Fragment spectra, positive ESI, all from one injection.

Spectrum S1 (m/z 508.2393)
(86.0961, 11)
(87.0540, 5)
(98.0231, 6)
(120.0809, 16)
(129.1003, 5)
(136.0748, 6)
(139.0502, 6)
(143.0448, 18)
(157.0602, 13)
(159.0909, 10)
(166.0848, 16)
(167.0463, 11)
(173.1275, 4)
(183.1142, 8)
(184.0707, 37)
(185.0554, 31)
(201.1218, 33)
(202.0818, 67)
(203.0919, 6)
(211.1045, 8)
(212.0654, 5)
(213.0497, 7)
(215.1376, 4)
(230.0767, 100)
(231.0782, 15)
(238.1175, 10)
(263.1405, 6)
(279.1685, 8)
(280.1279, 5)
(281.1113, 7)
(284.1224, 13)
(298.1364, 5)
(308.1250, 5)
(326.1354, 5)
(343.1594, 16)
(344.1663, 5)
Low-mass fragments fit 120.0809 C8H10N+, 98.0231 C4H4NO2+, 86.0961 C5H12N+. No confident formula. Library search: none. tR 219 s.

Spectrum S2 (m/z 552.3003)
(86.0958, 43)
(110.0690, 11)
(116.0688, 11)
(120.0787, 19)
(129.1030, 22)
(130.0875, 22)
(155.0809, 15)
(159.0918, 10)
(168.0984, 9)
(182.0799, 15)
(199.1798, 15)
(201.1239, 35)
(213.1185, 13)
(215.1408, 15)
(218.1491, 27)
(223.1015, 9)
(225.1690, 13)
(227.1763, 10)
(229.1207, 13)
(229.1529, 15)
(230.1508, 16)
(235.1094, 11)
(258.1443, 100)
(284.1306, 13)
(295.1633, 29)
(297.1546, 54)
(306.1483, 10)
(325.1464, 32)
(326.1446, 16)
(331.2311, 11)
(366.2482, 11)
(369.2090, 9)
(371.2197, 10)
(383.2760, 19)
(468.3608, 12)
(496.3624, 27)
Tentative composition C26H42N5O8+. This scan alone may not settle the call. Estimated probability 0.62. tR 220 s.

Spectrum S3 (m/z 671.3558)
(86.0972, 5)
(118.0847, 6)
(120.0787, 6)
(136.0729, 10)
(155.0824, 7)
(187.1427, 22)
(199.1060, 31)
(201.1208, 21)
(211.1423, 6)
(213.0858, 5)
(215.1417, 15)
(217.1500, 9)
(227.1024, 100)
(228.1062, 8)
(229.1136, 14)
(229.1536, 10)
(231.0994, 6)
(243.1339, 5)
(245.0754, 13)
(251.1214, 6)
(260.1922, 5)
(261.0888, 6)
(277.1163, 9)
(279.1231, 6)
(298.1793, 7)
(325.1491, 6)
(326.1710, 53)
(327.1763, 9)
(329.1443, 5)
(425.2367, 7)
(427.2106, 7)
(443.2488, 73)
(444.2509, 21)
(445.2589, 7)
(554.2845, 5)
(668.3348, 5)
Low-mass fragments fit 118.0847 C5H12NO2+, 86.0972 C5H12N+. No confident formula. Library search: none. tR 220 s.

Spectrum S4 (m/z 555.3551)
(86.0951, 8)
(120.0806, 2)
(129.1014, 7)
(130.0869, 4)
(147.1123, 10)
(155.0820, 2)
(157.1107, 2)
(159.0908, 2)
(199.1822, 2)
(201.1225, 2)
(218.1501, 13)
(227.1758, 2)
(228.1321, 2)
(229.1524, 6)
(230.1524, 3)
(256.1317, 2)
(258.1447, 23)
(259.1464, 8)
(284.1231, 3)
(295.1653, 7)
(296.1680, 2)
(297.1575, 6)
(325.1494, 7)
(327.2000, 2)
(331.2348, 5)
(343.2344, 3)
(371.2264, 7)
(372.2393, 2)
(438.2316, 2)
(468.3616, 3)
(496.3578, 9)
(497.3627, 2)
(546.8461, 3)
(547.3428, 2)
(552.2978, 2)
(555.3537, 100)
Low-mass fragments fit 130.0869 C6H12NO2+, 120.0806 C8H10N+, 86.0951 C5H12N+. No confident formula. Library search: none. tR 220 s.

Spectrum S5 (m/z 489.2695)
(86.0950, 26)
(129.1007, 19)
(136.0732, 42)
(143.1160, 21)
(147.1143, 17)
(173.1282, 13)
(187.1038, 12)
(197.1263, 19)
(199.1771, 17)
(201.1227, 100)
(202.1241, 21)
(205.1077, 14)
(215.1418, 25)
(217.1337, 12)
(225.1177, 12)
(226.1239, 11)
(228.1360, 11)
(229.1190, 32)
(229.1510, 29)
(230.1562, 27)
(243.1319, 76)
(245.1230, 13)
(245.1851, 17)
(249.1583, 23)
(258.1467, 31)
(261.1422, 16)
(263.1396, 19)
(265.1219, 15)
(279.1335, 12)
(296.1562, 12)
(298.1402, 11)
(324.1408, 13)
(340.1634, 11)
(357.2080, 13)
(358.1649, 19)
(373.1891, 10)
Tentative composition C25H37N4O6+. This ion alone may not settle the call. Estimated probability 0.54. tR 221 s.

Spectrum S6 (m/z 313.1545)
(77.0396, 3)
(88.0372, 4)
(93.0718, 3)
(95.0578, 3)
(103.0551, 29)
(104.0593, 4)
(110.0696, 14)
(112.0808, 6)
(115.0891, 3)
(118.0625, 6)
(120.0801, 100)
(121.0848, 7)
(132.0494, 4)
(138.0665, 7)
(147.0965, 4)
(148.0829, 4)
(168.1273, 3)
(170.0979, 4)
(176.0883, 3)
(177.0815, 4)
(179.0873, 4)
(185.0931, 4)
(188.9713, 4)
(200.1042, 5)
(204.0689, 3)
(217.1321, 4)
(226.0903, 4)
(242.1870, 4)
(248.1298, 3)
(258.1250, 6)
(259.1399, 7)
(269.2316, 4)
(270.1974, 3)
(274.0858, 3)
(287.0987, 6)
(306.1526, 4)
Fragment formulas: 120.0801 C8H10N+, 103.0551 C8H7+. [M+H]+ of C18H20N2O3; a weak lead is Phe-Phe, NC(Cc1ccccc1)C(=O)NC(Cc1ccccc1)C(=O)O or something close to it. Estimated probability 0.58. tR 221 s.
Chance of each structure for C18H20N2O3 [M+H]+: Phe-Phe, NC(Cc1ccccc1)C(=O)NC(Cc1ccccc1)C(=O)O 58% | CC(NC(=O)C(N)Cc1ccccc1)C(=O)Oc1ccccc1 3% | other 39%

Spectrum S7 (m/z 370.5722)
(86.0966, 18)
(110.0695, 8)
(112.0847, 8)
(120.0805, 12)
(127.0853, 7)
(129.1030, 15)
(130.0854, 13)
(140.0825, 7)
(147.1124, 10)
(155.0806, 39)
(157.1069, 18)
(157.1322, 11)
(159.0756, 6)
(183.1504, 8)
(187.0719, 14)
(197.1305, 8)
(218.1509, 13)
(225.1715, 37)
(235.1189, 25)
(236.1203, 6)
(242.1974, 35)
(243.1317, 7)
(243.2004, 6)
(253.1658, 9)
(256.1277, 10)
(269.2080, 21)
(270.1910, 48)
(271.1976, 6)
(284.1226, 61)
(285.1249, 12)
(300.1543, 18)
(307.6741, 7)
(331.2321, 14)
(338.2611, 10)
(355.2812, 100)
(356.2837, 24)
Low-mass fragments fit 129.1030 C6H13N2O+, 120.0805 C8H10N+, 86.0966 C5H12N+. No confident formula. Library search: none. tR 222 s.

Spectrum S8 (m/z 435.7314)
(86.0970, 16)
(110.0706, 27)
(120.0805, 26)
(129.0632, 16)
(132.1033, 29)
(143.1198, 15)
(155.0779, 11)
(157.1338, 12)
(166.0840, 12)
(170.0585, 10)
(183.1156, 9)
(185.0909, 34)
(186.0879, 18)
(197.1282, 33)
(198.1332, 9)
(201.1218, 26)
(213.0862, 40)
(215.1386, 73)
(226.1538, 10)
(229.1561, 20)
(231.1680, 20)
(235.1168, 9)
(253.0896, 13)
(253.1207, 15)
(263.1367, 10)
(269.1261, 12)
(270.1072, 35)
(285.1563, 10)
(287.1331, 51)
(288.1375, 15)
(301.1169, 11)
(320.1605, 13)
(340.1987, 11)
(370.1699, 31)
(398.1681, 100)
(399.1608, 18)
Low-mass fragments fit 157.1338 C8H17N2O+, 120.0805 C8H10N+, 86.0970 C5H12N+. No confident formula. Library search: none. tR 222 s.

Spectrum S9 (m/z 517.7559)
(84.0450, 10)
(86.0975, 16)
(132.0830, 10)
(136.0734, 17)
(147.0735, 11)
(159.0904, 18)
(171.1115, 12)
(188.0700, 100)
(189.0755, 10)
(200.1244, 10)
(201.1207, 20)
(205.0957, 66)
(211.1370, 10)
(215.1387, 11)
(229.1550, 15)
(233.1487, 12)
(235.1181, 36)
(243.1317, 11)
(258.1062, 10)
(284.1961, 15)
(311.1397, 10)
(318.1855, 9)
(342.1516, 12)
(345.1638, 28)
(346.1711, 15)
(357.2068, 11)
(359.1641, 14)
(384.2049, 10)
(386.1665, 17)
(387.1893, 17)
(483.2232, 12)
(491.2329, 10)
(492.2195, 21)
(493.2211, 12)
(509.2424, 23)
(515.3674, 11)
Low-mass fragments fit 84.0450 C4H6NO+. No confident formula. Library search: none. tR 222 s.

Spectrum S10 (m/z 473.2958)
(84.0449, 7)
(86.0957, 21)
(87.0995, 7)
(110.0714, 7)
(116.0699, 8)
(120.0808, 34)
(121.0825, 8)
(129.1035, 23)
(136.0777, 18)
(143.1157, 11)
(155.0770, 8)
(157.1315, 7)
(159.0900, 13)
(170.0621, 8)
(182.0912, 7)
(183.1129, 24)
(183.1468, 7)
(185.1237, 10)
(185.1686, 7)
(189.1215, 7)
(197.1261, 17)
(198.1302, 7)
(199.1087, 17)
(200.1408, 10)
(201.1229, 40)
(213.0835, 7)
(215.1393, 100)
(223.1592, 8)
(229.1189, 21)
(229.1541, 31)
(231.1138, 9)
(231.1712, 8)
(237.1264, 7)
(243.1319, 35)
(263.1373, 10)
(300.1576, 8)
Ion C22H41N4O7+, likely [M+H]+ of C22H40N4O7; structure open. This scan alone may not settle the call. Estimated probability 0.91. tR 222 s.

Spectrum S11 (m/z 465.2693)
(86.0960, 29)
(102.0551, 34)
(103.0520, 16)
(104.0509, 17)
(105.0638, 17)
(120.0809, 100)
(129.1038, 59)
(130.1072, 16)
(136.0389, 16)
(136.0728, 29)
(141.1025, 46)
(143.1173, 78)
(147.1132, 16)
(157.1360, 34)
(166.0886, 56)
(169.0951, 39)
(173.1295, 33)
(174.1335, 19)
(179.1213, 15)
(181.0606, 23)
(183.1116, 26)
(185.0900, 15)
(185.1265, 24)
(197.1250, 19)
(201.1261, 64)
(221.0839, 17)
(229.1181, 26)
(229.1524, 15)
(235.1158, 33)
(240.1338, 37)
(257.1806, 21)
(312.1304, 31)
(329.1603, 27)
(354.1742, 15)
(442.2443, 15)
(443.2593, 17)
Low-mass fragments fit 141.1025 C7H13N2O+, 120.0809 C8H10N+, 102.0551 C4H8NO2+, 86.0960 C5H12N+. No confident formula. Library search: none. tR 224 s.

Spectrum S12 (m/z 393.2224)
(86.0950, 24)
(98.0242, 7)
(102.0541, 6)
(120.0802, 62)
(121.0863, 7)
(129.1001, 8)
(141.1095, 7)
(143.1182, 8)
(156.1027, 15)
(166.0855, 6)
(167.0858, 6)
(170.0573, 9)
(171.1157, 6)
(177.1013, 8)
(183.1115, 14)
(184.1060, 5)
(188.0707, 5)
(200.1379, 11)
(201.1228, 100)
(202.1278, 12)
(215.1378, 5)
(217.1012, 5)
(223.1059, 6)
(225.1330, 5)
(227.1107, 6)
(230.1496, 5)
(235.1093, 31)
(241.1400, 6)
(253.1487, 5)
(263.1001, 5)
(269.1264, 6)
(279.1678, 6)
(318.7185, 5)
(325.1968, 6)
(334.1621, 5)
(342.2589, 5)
Low-mass fragments fit 143.1182 C7H15N2O+, 120.0802 C8H10N+, 102.0541 C4H8NO2+, 98.0242 C4H4NO2+, 86.0950 C5H12N+. No confident formula. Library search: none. tR 224 s.

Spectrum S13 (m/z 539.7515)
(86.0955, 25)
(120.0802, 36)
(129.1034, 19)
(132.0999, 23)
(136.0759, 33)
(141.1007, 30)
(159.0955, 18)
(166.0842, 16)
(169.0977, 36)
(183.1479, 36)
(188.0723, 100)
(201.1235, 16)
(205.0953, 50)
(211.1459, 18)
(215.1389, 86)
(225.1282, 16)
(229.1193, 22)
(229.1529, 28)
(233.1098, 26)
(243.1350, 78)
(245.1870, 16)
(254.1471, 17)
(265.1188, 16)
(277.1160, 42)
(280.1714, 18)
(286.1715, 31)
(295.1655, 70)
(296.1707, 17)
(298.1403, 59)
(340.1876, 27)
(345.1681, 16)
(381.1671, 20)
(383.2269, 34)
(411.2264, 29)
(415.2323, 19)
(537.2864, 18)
Low-mass fragments fit 136.0759 C8H10NO+, 120.0802 C8H10N+, 86.0955 C5H12N+. No confident formula. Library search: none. tR 225 s.

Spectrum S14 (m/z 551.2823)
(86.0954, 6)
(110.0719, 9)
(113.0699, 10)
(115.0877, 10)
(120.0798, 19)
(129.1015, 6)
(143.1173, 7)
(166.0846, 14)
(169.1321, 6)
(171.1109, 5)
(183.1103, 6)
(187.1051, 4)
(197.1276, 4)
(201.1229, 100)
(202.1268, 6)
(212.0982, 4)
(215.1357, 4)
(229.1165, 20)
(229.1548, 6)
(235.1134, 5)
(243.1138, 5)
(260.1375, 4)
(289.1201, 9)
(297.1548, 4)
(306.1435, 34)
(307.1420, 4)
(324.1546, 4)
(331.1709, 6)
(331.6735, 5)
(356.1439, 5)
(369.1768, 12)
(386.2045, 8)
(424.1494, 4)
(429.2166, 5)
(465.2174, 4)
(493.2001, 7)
Main product ions: 306.1435 C15H20N3O4+, 201.1229 C9H17N2O3+, 166.0846 C9H12NO2+, 120.0798 C8H10N+. Ion C25H39N6O8+, likely [M+H]+ of C25H38N6O8; structure open. Estimated probability 0.80. tR 226 s.

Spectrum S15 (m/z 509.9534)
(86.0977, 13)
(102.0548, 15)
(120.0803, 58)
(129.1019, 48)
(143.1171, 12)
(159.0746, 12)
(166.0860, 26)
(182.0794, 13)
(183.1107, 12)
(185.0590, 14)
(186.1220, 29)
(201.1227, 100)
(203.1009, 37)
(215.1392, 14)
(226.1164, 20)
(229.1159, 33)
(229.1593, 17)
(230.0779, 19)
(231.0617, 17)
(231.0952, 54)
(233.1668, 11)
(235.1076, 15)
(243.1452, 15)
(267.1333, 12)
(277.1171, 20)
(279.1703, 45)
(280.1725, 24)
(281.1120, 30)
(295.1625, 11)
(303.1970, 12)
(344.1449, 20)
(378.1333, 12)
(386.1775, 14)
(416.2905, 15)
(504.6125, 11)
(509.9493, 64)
Low-mass fragments fit 120.0803 C8H10N+, 102.0548 C4H8NO2+. No confident formula. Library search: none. tR 226 s.

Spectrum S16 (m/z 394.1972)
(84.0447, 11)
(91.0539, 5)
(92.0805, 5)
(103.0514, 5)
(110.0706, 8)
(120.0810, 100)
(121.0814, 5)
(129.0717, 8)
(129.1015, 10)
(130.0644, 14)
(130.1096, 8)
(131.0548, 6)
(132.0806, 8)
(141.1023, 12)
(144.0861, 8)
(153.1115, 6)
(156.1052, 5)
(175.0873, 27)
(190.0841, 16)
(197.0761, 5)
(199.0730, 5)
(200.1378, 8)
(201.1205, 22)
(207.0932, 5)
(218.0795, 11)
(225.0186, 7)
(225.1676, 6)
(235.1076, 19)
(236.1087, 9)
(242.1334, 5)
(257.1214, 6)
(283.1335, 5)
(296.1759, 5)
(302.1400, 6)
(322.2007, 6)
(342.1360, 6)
[M+H]+ of C19H27N3O6; a weak lead is Asp-Leu-Phe, CC(C)CC(NC(=O)C(N)CC(=O)O)C(=O)NC(Cc1ccccc1)C(=O)O or something close to it. This scan alone may not settle the call. Estimated probability 0.52. tR 226 s.

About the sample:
Organism or sample type: Homo sapiens
Mass spectrometer: maXis
Preparation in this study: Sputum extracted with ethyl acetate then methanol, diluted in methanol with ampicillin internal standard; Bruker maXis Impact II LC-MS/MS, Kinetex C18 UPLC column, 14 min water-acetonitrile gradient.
Clinical group: cystic fibrosis
Method: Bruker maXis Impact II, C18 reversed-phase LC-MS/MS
Material: sputum
Extract: ethyl acetate and methanol
Data set: Longitudinal CF Sputum Samples
